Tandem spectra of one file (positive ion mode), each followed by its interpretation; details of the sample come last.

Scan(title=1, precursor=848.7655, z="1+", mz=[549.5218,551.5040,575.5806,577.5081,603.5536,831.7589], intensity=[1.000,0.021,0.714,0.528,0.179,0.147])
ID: Ion formula C53H102NO6+; adduct and structure open. A better scan would help confirm this. Estimated probability 0.98. Observed at 1644 s.
Fragment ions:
m/z 549.5218 C36H69O3+
m/z 577.5081 C36H67NO4+•
m/z 603.5536 C36H75O6+

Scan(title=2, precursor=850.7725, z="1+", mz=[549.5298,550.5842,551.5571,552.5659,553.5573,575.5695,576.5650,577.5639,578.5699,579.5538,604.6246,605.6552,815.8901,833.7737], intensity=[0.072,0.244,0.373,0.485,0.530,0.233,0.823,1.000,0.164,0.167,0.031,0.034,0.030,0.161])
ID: Tentative composition C53H102NO6+. The selected precursor is its M+2 isotope peak. Observed at 1647 s.

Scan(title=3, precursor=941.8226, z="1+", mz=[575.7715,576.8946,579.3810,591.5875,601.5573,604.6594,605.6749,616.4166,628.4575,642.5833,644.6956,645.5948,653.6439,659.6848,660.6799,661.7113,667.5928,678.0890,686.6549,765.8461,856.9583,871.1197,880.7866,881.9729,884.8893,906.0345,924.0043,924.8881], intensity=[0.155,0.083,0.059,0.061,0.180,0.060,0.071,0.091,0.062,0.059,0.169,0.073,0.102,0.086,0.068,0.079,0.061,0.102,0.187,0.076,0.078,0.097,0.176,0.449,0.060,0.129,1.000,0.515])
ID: Tentative composition C59H109N2O6+. Another ion of the same compound would help confirm this. Observed at 1649 s.

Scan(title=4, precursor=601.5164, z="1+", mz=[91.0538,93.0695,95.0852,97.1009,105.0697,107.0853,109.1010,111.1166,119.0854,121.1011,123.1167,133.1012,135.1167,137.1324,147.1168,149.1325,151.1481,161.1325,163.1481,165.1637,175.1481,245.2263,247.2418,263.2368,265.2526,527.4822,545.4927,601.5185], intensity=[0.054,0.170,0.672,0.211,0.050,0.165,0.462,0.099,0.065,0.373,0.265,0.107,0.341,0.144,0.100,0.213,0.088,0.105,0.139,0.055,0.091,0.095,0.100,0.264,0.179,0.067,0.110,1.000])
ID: Likely formula C39H70O5 ([M+H-H2O]+, ion C39H69O4+). Estimated probability 0.85. Observed at 1649 s.
Fragment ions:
m/z 91.0538 C7H7+
m/z 93.0695 C7H9+
m/z 95.0852 C7H11+
m/z 97.1009 C7H13+
m/z 105.0697 C8H9+
m/z 107.0853 C8H11+
m/z 109.1010 C8H13+
m/z 111.1166 C8H15+
m/z 119.0854 C9H11+
m/z 121.1011 C9H13+
m/z 123.1167 C9H15+
m/z 133.1012 C10H13+
m/z 135.1167 C10H15+
m/z 137.1324 C10H17+
m/z 147.1168 C11H15+
m/z 149.1325 C11H17+
m/z 151.1481 C11H19+
m/z 161.1325 C12H17+
m/z 163.1481 C12H19+
m/z 165.1637 C12H21+
m/z 175.1481 C13H19+
m/z 245.2263 C18H29+
m/z 247.2418 C18H31+
m/z 263.2368 C18H31O+
m/z 265.2526 C18H33O+
m/z 527.4822 C36H63O2+ (loss of C3H6O2)
m/z 545.4927 C36H65O3+ (loss of C3H4O)
m/z 601.5185 C39H69O4+ (precursor)

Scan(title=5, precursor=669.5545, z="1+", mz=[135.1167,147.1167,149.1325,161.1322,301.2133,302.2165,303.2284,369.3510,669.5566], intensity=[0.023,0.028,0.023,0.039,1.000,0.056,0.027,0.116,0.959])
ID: A weak lead: CE 18:3, C45H74O2, [M+Na]+. Estimated probability 0.55. Observed at 1662 s.
Fragment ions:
m/z 301.2133 C18H30NaO2+
m/z 669.5566 C45H74NaO2+ (precursor)

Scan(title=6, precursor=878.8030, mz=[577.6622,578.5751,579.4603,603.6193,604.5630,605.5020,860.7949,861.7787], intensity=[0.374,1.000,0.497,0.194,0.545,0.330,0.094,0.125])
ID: Tentative composition C55H106NO6+. The selected precursor is its M+2 isotope peak. Estimated probability 0.54. Observed at 1670 s.

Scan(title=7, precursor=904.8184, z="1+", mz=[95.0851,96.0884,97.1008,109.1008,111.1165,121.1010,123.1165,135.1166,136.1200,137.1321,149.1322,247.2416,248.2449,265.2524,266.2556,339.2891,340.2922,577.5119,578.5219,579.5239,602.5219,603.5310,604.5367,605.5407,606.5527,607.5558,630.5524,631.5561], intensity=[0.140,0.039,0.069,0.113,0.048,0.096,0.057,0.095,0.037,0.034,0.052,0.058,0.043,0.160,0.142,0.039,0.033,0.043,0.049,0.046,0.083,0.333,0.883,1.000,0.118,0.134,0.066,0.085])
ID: Tentative composition C56H107N2O6+. The selected precursor is its M+1 isotope peak. Estimated probability 0.57. Observed at 1672 s.

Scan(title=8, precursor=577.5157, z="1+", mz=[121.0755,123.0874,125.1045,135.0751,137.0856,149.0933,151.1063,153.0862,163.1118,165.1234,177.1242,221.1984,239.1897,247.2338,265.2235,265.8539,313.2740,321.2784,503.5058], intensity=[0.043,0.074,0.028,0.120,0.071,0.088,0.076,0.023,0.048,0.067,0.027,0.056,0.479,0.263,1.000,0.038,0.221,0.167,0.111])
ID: Ion formula C37H69O4+; adduct and structure open. A better scan would help confirm this. Much of the strong signal is not assigned to this ion. Observed at 1673 s.

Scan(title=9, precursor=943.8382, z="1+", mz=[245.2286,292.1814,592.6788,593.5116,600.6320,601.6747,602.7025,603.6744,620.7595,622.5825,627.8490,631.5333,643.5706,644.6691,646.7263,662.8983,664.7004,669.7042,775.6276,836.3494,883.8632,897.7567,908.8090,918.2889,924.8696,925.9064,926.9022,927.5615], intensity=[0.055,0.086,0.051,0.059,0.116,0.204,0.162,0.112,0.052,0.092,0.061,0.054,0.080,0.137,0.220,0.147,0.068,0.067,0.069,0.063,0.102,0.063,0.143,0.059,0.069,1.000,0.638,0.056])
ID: Tentative composition C59H111N2O6+. Another ion of the same compound would help confirm this. Observed at 1675 s.

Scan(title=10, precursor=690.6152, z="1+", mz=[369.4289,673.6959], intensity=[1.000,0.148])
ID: Tentative composition C47H80NO2+. Much of the strong signal is not assigned to this ion. Observed at 1681 s.

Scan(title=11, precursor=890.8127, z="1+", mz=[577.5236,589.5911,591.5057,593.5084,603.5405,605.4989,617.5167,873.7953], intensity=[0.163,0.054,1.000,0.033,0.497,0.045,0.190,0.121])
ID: Ion formula C56H108NO6+; adduct and structure open. Much of the strong signal is not assigned to this ion. Observed at 1686 s.

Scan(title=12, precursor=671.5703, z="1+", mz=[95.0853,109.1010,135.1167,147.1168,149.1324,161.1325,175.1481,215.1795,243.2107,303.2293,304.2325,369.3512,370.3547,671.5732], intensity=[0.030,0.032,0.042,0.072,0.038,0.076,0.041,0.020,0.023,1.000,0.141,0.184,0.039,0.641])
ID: A weak lead: CE 18:2, C45H76O2, [M+Na]+. Estimated probability 0.57. Observed at 1686 s.
Fragment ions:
m/z 135.1167 C10H15+
m/z 147.1168 C11H15+
m/z 161.1325 C12H17+
m/z 175.1481 C13H19+
m/z 303.2293 C18H32NaO2+
m/z 671.5732 C45H76NaO2+ (precursor)

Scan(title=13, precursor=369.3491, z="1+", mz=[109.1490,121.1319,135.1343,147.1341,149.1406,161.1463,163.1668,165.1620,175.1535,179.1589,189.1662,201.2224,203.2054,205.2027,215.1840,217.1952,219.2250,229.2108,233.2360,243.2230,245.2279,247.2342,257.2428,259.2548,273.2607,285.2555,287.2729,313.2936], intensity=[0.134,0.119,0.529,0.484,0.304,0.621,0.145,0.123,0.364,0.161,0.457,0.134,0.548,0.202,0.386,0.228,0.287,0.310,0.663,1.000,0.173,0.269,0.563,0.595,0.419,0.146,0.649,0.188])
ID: Tentative composition C27H45+. A better scan would help confirm this. Much of the strong signal is not assigned to this ion. Observed at 1688 s.

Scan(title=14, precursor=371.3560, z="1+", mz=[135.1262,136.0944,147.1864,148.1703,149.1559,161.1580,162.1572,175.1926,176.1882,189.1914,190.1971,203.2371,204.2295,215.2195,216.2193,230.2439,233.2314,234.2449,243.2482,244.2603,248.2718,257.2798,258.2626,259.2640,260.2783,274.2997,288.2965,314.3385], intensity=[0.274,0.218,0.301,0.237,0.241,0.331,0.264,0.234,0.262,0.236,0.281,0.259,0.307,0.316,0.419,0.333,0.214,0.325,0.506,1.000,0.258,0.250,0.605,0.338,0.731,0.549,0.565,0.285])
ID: Tentative composition C27H45+. The selected precursor is its M+2 isotope peak. Observed at 1689 s.

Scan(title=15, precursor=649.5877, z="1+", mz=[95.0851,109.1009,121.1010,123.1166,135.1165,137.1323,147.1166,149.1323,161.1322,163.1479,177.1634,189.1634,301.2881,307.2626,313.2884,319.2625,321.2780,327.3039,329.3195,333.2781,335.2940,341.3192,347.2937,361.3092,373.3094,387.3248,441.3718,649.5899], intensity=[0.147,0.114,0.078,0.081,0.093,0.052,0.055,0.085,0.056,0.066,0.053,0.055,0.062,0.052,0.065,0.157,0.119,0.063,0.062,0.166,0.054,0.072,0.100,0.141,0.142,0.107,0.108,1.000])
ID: A weak lead: CE 18:2, C45H76O2, [M+H]+. Estimated probability 0.51. Observed at 1693 s.
Fragment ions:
m/z 95.0851 C7H11+
m/z 109.1009 C8H13+
m/z 121.1010 C9H13+
m/z 123.1166 C9H15+
m/z 135.1165 C10H15+
m/z 137.1323 C10H17+
m/z 147.1166 C11H15+
m/z 149.1323 C11H17+
m/z 161.1322 C12H17+
m/z 163.1479 C12H19+
m/z 177.1634 C13H21+
m/z 189.1634 C14H21+
m/z 301.2881 C22H37+
m/z 307.2626 C20H35O2+
m/z 313.2884 C23H37+
m/z 319.2625 C21H35O2+
m/z 321.2780 C21H37O2+
m/z 327.3039 C24H39+
m/z 329.3195 C24H41+
m/z 333.2781 C22H37O2+
m/z 335.2940 C22H39O2+
m/z 341.3192 C25H41+
m/z 347.2937 C23H39O2+
m/z 361.3092 C24H41O2+
m/z 373.3094 C25H41O2+
m/z 387.3248 C26H43O2+
m/z 441.3718 C30H49O2+
m/z 649.5899 C45H77O2+ (precursor)

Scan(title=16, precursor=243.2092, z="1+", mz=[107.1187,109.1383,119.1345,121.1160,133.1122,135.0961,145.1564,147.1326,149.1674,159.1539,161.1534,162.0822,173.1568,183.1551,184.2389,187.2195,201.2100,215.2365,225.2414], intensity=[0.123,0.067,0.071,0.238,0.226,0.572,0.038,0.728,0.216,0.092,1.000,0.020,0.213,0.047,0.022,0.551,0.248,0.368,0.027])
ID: Ion formula C18H27+; adduct and structure open. A better scan would help confirm this. Much of the strong signal is not assigned to this ion. Observed at 1696 s.

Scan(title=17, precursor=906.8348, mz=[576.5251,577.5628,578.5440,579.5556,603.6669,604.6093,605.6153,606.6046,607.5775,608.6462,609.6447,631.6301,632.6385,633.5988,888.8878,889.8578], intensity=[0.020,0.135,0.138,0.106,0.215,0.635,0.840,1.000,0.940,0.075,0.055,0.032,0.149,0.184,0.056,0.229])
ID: Tentative composition C57H110NO6+. The selected precursor is its M+2 isotope peak. Observed at 1700 s.

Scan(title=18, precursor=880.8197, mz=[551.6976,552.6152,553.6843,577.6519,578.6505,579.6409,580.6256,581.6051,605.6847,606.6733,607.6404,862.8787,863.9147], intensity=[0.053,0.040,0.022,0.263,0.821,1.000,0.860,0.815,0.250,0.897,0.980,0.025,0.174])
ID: Tentative composition C55H108NO6+. The selected precursor is its M+2 isotope peak. Observed at 1700 s.

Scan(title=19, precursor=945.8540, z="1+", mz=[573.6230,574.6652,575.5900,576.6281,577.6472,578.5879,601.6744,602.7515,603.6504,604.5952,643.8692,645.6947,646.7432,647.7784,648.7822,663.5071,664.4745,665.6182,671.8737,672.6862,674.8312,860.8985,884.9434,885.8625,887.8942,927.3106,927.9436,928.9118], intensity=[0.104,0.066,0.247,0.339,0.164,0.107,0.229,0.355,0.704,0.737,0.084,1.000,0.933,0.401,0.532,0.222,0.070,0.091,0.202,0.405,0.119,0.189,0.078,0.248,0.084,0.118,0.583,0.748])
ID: Tentative composition C59H113N2O6+. Another ion of the same compound would help confirm this. Observed at 1701 s.

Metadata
Source: Homo sapiens
Acquired on: LTQ Velos ETD
Method: LC-MS/MS lipidomics positive mode
Clinical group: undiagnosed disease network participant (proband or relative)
Material: blood plasma
Dataset: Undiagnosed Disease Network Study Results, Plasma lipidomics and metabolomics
